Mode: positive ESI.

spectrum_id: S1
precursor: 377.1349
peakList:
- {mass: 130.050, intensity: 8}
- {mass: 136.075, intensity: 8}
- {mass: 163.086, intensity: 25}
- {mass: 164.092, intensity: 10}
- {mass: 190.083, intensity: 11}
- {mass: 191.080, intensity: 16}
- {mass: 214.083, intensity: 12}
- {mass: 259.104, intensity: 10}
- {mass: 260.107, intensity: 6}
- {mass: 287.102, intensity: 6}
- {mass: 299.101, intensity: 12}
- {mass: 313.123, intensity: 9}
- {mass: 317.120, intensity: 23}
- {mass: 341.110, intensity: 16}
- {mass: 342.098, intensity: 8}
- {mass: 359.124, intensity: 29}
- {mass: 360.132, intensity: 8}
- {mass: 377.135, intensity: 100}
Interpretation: Best ion formula, uncertain: C18H21N2O7+. Estimated probability 0.57. Eluted at 3.4 min.
Peak assignments: m/z 130.050 C5H8NO3+ | m/z 136.075 C8H10NO+ | m/z 163.086 C9H11N2O+ | m/z 214.083 C10H14O5+• | m/z 259.104 C11H17NO6+• | m/z 287.102 C15H15N2O4+ (C3H6O3 lost) | m/z 299.101 C13H17NO7+• | m/z 342.098 C18H16NO6+ (H2O + NH3 lost) | m/z 359.124 C18H19N2O6+ (H2O lost) | m/z 360.132 C18H20N2O6+• | m/z 377.135 C18H21N2O7+ precursor

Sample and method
Organism or sample type: Homo sapiens
MS platform: maXis 4G
Study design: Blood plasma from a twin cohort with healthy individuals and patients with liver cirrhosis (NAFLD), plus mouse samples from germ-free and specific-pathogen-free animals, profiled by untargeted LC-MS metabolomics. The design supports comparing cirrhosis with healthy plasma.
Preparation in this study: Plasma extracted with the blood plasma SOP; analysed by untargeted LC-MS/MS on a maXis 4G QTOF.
Material: blood plasma
Clinical group: healthy
Project: Nobel twin study blood plasma
MassIVE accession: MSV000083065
